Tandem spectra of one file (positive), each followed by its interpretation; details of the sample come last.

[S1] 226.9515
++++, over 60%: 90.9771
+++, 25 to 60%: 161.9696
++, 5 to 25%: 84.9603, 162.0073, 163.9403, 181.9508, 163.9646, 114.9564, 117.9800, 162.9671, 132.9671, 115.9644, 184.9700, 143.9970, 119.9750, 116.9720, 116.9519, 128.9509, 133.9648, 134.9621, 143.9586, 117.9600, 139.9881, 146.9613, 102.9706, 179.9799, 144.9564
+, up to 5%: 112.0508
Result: Reads as inorganic or metal-containing ion. Eluted at 8.0 min.

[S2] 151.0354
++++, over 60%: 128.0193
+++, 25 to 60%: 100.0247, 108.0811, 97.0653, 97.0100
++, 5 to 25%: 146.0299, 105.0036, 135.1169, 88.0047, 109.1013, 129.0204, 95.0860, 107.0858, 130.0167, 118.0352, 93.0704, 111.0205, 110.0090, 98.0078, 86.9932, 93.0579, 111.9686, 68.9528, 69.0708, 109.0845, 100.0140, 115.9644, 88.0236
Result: No formula scored well. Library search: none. Eluted at 7.8 min.

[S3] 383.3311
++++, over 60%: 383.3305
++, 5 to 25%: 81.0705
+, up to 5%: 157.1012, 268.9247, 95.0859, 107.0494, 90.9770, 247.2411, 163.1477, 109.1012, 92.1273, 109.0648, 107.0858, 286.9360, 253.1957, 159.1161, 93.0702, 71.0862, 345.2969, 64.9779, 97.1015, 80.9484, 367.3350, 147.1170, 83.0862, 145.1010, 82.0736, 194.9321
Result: Likely formula C27H42O ([M+H]+, ion C27H43O+). Eluted at 7.8 min.
Candidates, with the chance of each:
CC(C)CCCC(C)C1CCC2C3C(C=O)=C4C=CCCC4(C)C3CCC12C as [M+H]+, p=14%
3,5-cholestadien-7-one, CC(C)CCCC(C)C1CCC2C3C(=O)C=C4C=CCCC4(C)C3CCC12C as [M+H]+, p=9%
20,22-dihydroxycholesterol, CC(C)CCC(O)C(C)(O)C1CCC2C3CC=C4CC(O)CCC4(C)C3CCC21C as [M+H-2H2O]+, p=7%
something else, p=70%
Fragment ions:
383.3305: C27H43O+ (precursor)
253.1957: C19H25+
163.1477: C12H19+
157.1012: C12H13+
147.1170: C11H15+
145.1010: C11H13+
109.1012: C8H13+
109.0648: C7H9O+
107.0858: C8H11+
107.0494: C7H7O+
97.1015: C7H13+
95.0859: C7H11+
93.0702: C7H9+
83.0862: C6H11+
81.0705: C6H9+
71.0862: C5H11+

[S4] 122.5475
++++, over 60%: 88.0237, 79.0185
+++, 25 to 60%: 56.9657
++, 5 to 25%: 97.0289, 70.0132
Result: No formula scored well. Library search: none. Eluted at 8.1 min.

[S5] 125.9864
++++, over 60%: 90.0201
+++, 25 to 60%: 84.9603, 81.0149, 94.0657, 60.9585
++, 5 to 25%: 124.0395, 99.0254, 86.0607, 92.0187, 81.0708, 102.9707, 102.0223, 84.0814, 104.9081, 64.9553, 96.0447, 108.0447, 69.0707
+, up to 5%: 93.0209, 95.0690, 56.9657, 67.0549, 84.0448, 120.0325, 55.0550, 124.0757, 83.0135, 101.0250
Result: No formula scored well. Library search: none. Eluted at 7.8 min.

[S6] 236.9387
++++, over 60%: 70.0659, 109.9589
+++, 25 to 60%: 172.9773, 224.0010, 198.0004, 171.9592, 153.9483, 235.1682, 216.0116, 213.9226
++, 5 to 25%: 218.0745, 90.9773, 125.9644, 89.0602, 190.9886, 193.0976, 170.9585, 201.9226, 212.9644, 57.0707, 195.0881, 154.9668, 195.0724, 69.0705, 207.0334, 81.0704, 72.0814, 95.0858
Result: Reads as inorganic or metal-containing ion. Eluted at 8.0 min.

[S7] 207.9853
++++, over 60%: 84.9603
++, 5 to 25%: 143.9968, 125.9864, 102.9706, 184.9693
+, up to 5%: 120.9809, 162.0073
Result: Reads as inorganic or metal-containing ion. Eluted at 7.9 min.

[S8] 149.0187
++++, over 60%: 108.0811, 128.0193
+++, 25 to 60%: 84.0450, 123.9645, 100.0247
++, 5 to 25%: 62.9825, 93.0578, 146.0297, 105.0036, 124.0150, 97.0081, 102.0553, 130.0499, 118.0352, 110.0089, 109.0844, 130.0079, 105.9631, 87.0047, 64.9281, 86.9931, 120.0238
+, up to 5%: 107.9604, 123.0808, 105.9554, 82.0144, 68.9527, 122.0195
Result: No formula scored well. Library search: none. Eluted at 8.2 min.

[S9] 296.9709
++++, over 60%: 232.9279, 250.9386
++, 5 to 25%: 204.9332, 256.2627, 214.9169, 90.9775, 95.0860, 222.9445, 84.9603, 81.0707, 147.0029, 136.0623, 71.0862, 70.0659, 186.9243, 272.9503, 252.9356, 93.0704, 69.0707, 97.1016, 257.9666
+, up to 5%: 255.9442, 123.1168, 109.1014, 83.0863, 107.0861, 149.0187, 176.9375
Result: Small ions: 95.0860 C7H11+, 93.0704 C7H9+. No formula scored well. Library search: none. Eluted at 8.0 min.

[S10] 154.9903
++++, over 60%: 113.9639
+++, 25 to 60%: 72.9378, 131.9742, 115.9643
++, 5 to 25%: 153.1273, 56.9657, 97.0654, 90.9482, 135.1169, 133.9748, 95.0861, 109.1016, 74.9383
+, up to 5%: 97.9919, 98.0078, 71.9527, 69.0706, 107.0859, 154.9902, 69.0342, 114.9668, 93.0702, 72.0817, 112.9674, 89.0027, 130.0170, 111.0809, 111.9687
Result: Reads as inorganic or metal-containing ion. Eluted at 7.9 min.

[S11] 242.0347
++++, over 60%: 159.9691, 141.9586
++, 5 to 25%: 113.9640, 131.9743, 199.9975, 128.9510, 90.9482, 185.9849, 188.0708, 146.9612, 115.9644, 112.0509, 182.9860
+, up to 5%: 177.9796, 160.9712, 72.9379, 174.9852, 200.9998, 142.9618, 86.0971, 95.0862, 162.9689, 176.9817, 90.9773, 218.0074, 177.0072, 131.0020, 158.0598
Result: Reads as inorganic or metal-containing ion. Eluted at 7.7 min.

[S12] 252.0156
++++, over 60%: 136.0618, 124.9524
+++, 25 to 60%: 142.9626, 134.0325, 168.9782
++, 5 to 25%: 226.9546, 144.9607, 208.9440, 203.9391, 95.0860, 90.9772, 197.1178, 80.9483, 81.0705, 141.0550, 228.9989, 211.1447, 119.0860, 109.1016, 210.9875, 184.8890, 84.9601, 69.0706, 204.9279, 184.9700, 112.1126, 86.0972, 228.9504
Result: No formula scored well. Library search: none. Eluted at 8.3 min.

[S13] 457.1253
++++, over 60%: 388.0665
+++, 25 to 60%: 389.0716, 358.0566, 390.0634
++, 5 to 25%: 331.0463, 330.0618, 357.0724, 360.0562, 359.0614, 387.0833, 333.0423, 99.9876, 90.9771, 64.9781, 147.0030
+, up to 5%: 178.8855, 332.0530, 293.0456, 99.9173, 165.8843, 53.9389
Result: Ion formula probably C20H23ClN4NaO5+. This ion alone may not settle the call. Eluted at 7.9 min.

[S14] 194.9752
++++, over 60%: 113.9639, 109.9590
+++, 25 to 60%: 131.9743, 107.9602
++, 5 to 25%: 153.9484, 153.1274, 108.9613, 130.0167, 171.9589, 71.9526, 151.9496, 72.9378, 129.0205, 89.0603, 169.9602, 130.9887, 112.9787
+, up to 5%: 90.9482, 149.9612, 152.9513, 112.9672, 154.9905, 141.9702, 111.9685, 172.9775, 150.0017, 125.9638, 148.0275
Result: Reads as inorganic or metal-containing ion. Eluted at 8.2 min.

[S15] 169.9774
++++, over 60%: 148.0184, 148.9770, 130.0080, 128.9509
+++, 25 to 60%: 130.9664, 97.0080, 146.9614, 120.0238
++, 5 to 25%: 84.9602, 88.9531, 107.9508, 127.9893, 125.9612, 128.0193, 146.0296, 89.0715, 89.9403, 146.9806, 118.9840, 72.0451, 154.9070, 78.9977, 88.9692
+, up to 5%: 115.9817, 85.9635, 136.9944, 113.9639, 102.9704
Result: Reads as iron adduct ion (FeC4H6N2O2+). Eluted at 8.3 min.

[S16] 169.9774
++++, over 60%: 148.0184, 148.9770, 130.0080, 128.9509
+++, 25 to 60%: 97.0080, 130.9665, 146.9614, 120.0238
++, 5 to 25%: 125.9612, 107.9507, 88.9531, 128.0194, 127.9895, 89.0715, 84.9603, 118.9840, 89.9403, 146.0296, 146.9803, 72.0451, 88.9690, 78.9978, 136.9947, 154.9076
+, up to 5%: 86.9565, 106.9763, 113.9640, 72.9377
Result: Reads as iron adduct ion (FeC4H6N2O2+). Eluted at 7.9 min.

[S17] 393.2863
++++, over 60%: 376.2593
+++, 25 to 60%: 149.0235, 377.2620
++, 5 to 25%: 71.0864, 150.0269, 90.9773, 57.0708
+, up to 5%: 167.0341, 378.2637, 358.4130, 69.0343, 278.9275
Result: Ion formula probably C21H37N4O3+. Eluted at 8.0 min.
Candidates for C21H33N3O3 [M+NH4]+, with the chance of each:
CC(C)(C)C(=O)Nc1cc(NC(=O)C(C)(C)C)cc(NC(=O)C(C)(C)C)c1, p=25%
something else, p=75%
Fragment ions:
376.2593: C21H34N3O3+
149.0235: C8H5O3+
71.0864: C5H11+
57.0708: C4H9+

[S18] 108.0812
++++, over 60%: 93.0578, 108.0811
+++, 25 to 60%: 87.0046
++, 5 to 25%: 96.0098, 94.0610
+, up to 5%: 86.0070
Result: Tentatively N-Methylaniline, CNc1ccccc1 (C7H9N, [M+H]+). Class: Organonitrogen compounds. Eluted at 8.3 min.
Candidates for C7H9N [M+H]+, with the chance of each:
N-Methylaniline, CNc1ccccc1, p=58%
something else, p=42%
Fragment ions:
108.0811: C7H10N+ (precursor)
93.0578: C6H7N+•

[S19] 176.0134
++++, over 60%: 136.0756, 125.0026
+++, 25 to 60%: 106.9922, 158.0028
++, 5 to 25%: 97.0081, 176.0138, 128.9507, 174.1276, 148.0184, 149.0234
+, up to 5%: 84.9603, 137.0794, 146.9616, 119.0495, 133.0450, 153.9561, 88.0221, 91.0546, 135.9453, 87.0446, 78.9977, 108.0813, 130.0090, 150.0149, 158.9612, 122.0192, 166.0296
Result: Losses from the precursor: H2O to 158.0028. No formula scored well. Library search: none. Eluted at 7.7 min.

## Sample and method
Sample origin: Streptomyces nojiriensis
Instrument: Q Exactive HF
Study design: Test upload of LC-MS data from Streptomyces nojiriensis, strain JCM3382, with three runs that appear to be replicates.
Run details: strain: JCM3382
Project: Test upload 20210730 test Data set
